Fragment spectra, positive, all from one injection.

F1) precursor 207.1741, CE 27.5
55.055 -> 405 (C4H7+)
69.071 -> 369 (C5H9+)
81.071 -> 253 (C6H9+)
91.055 -> 282 (C7H7+)
95.086 -> 506 (C7H11+)
105.070 -> 321 (C8H9+)
111.081 -> 241 (C7H11O+ (loss of C7H12))
123.081 -> 449 (C8H11O+ (loss of C6H12))
189.164 -> 367 (C14H21+ (loss of H2O))
207.174 -> 1000 (precursor)
Best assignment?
C14H23O+; most likely C14H22O as [M+H]+. No structure assigned.

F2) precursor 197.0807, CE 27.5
70.959 -> 41
73.029 -> 204 (C3H5O2+)
125.060 -> 152 (C7H9O2+ (loss of C3H4O2))
132.958 -> 48
141.055 -> 42 (C7H9O3+ (loss of C3H4O))
150.969 -> 123
151.039 -> 1000 (C8H7O3+ (loss of C2H6O))
173.985 -> 93
179.070 -> 194 (C10H11O3+ (loss of H2O))
197.081 -> 61 (precursor)
Which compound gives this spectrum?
Tentatively beta-Hydroxypropiovanillone, COc1cc(C(=O)CCO)ccc1O (C10H12O4, [M+H]+).
Possible structures for C10H12O4 [M+H]+ (probability): 0.62 beta-Hydroxypropiovanillone, COc1cc(C(=O)CCO)ccc1O; 0.38 something else

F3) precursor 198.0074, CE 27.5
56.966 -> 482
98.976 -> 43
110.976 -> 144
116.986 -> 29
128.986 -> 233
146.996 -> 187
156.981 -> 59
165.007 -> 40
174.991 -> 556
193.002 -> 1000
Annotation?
Likely calcium adduct ion: CaC6H8NO4+.

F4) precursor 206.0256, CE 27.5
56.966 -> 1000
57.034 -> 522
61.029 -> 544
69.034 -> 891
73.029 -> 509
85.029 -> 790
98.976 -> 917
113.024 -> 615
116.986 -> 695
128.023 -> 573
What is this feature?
No formula scored well. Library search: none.

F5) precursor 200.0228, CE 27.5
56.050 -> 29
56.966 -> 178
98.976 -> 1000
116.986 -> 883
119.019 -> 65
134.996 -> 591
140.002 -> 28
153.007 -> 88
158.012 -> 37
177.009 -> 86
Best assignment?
Likely calcium adduct ion: CaC6H10NO4+.

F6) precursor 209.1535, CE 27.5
91.055 -> 401 (C7H7+)
93.070 -> 312 (C7H9+)
95.050 -> 293 (C6H7O+)
106.042 -> 524 (C7H6O+•)
107.086 -> 324 (C8H11+)
121.065 -> 652 (C8H9O+ (loss of C5H12O))
147.117 -> 437 (C11H15+ (loss of C2H6O2))
149.060 -> 697
177.055 -> 338
191.143 -> 1000 (C13H19O+ (loss of H2O))
What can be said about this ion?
C13H21O2+; most likely C13H20O2 as [M+H]+. No structure assigned.
Possible structures for C13H20O2 [M+H]+ (probability): 0.07 CC(=O)C=CC12OC1(C)CCCC2(C)C; 0.06 hydroxy-beta-ionone, CC(=O)C=CC1=C(C)CC(O)CC1(C)C; 0.87 something else

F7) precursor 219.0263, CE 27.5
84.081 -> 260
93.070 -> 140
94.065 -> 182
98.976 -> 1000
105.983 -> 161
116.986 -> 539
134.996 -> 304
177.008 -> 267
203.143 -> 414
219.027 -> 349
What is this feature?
No formula scored well. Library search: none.

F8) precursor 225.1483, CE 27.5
71.050 -> 429 (C4H7O+)
99.044 -> 1000 (C5H7O2+)
107.086 -> 395 (C8H11+)
109.065 -> 261 (C7H9O+)
121.101 -> 158 (C9H13+)
123.081 -> 174 (C8H11O+)
123.117 -> 170 (C9H15+)
167.107 -> 254 (C10H15O2+ (loss of C3H6O))
183.138 -> 406 (C11H19O2+ (loss of C2H2O))
225.148 -> 181 (precursor)
What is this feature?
C13H21O3+; most likely C13H20O3 as [M+H]+. No structure assigned.

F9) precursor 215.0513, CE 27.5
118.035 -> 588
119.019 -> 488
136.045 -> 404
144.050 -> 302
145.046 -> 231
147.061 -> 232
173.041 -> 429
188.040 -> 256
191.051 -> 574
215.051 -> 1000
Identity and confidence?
Losses from the precursor: HCN to 188.040, C2H2O to 173.041. No formula scored well. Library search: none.

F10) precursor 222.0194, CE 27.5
53.052 -> 12
71.073 -> 18
86.097 -> 213 (C5H12N+)
92.889 -> 15
162.946 -> 215 (C2H4KO4S+ (loss of C3H9N))
170.026 -> 16
222.019 -> 1000 (precursor)
Best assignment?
[M+K]+ of C5H13NO4S, probably choline sulfate, C[N+](C)(C)CCOS(=O)(=O)[O-].
Possible structures for C5H13NO4S [M+K]+ (probability): 0.74 choline sulfate, C[N+](C)(C)CCOS(=O)(=O)[O-]; 0.26 something else

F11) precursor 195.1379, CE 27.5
69.071 -> 281 (C5H9+)
79.055 -> 244 (C6H7+)
81.071 -> 244 (C6H9+)
93.070 -> 362 (C7H9+)
95.086 -> 318 (C7H11+)
117.034 -> 429
123.081 -> 407 (C8H11O+ (loss of C4H8O))
145.028 -> 808
149.060 -> 332
177.055 -> 1000
Annotation?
The ion is C12H19O2+.

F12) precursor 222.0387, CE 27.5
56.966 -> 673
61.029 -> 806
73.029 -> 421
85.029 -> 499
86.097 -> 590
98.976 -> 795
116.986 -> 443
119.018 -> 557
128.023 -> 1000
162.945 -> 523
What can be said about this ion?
Small ions: 85.029 C4H5O2+. No formula scored well. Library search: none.

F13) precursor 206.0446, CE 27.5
56.966 -> 24
132.044 -> 256 (C8H6NO+ (loss of C2H2O3))
149.023 -> 23
150.026 -> 39
178.050 -> 1000 (C9H8NO3+ (loss of CO))
191.143 -> 28
206.045 -> 516 (precursor)
Best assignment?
Tentatively xanthurenic acid, O=C(O)c1cc(O)c2cccc(O)c2n1 (C10H7NO4, [M+H]+).
Possible structures for C10H7NO4 [M+H]+ (probability): 0.65 xanthurenic acid, O=C(O)c1cc(O)c2cccc(O)c2n1; 0.35 something else

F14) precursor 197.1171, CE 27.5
81.071 -> 385 (C6H9+)
107.086 -> 467 (C8H11+ (loss of C3H6O3))
109.065 -> 685 (C7H9O+ (loss of C4H8O2))
109.102 -> 424 (C8H13+ (loss of C3H4O3))
133.101 -> 453 (C10H13+ (loss of CH2O2 + H2O))
150.969 -> 494
151.112 -> 1000 (C10H15O+ (loss of CH2O2))
173.985 -> 372
179.107 -> 398 (C11H15O2+ (loss of H2O))
197.117 -> 340 (precursor)
Identity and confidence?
C11H17O3+; most likely C11H16O3 as [M+H]+. No structure assigned.

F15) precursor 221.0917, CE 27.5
130.065 -> 567 (C9H8N+ (loss of C2H5NO3))
132.044 -> 362 (C8H6NO+ (loss of C3H7NO2))
134.060 -> 95 (C8H8NO+ (loss of C3H5NO2))
157.076 -> 201 (C10H9N2+ (loss of CH2O2 + H2O))
158.060 -> 777 (C10H8NO+ (loss of CH5NO2))
162.055 -> 172 (C9H8NO2+ (loss of C2H5NO))
175.086 -> 1000 (C10H11N2O+ (loss of CH2O2))
186.055 -> 78 (C11H8NO2+ (loss of H2O + NH3))
204.065 -> 194 (C11H10NO3+ (loss of NH3))
221.092 -> 204 (precursor)
Identity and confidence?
Tentatively Oxindolylalanine, NC(CC1C(=O)Nc2ccccc21)C(=O)O (C11H12N2O3, [M+H]+).
Possible structures for C11H12N2O3 [M+H]+ (probability): 0.63 Oxindolylalanine, NC(CC1C(=O)Nc2ccccc21)C(=O)O; 0.04 O=C(O)C1CC2c3ccccc3NOC2N1; 0.04 2-(3-amino-2-oxo-3,4-dihydro-1H-quinolin-4-yl)acetic acid, NC1C(=O)Nc2ccccc2C1CC(=O)O; 0.03 O=C(O)C1CC2(O)c3ccccc3NC2N1; 0.26 something else

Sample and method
Species named by the depositors: Cyperus rotundus
Mass spectrometer: Q Exactive
Project: Reference metabolome of Cyperus rotundus, several tissues, redundant spectra removed
